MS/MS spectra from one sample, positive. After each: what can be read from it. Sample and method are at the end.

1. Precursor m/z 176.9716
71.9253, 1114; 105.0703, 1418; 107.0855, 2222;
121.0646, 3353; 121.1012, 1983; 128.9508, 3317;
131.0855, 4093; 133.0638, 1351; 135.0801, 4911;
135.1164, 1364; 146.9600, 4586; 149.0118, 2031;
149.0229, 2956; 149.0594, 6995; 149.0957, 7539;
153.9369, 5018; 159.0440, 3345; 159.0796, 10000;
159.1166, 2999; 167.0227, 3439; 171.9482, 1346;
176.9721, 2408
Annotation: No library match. Formula: undetermined. Precursor loses CH2O to 146.9600. It comes off at 14.7 min.

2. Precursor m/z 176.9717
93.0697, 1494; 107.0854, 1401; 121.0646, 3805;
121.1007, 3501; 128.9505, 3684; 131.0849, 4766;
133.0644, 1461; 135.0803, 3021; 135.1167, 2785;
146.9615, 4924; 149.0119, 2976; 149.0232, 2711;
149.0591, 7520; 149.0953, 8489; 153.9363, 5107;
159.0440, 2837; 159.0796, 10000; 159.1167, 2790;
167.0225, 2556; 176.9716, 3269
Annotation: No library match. Formula: undetermined. Precursor loses CH2O to 146.9615. It comes off at 14.7 min.

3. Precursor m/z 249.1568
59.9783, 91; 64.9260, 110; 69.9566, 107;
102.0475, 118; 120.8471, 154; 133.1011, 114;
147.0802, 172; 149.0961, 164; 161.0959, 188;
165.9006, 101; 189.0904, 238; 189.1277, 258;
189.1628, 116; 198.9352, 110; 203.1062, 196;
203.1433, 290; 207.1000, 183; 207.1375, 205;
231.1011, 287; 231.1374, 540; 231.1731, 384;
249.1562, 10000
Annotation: The ion is C12H22N2NaO2+. Another ion of the same compound would help confirm this. It comes off at 14.7 min.

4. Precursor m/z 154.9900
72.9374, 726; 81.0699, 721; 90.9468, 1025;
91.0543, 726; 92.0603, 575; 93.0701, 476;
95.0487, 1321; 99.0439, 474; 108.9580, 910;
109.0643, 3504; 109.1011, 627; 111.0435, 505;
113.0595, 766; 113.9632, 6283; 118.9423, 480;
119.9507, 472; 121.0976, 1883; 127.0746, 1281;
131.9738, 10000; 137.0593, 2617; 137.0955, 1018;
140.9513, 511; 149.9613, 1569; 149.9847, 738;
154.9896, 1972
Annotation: Reads as inorganic or metal-containing ion. Estimated probability 0.80. It comes off at 14.9 min.

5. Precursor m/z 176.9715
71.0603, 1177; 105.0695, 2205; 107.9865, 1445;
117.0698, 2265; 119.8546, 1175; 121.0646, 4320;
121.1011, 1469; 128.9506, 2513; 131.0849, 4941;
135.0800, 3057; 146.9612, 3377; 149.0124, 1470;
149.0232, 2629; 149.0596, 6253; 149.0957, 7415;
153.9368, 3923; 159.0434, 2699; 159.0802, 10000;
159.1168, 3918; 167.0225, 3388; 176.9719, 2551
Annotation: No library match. Formula: undetermined. Precursor loses CH2O to 146.9612. It comes off at 14.9 min.

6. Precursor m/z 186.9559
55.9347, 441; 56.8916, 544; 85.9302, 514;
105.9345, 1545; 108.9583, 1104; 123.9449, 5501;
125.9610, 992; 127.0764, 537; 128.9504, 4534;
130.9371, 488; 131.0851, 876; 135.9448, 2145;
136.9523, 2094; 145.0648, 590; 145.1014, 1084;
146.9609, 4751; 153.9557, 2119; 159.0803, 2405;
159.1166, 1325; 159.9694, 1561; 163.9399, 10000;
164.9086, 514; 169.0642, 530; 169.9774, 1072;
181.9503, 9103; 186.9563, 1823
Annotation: Reads as inorganic or metal-containing ion. Estimated probability 0.80. It comes off at 15.0 min.

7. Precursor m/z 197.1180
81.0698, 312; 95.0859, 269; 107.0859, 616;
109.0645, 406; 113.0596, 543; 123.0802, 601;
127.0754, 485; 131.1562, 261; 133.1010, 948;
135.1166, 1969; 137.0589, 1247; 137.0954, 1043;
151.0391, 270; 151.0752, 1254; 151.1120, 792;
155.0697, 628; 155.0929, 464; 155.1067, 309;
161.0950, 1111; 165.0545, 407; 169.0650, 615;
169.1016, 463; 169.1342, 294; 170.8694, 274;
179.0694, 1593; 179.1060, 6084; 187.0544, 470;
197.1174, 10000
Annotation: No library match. Formula: undetermined. Precursor loses CH2O2 to 151.1120, C2H6O to 151.0752, CH2O2 + H2O to 133.1010. Small ions: 155.0697 C8H11O3+, 151.0752 C9H11O2+, 137.0954 C9H13O+, 135.1166 C10H15+, 133.1010 C10H13+, 123.0802 C8H11O+, 113.0596 C6H9O2+, 109.0645 C7H9O+, 81.0698 C6H9+. It comes off at 15.1 min.

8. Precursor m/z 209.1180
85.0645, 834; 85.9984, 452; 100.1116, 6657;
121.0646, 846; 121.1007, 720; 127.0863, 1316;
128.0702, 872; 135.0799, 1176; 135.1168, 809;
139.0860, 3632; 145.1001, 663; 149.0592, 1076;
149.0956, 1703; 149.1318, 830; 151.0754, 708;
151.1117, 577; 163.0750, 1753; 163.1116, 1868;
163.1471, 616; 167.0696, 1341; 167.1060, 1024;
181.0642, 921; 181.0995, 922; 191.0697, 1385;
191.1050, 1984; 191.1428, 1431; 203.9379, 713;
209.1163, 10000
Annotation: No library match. Formula: undetermined. Precursor loses CH2O2 to 163.1116, C2H6O to 163.0750, C2H2O3 to 135.1168. Small ions: 167.1060 C10H15O2+, 167.0696 C9H11O3+, 163.1116 C11H15O+, 149.1318 C11H17+, 149.0956 C10H13O+, 145.1001 C11H13+, 135.1168 C10H15+, 135.0799 C9H11O+, 121.1007 C9H13+, 121.0646 C8H9O+, 85.0645 C5H9O+. It comes off at 15.1 min.

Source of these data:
Source given for the study: environmental samples
Mass spectrometer: LTQ Orbitrap Elite
Material: sea spray aerosol on filter
Project: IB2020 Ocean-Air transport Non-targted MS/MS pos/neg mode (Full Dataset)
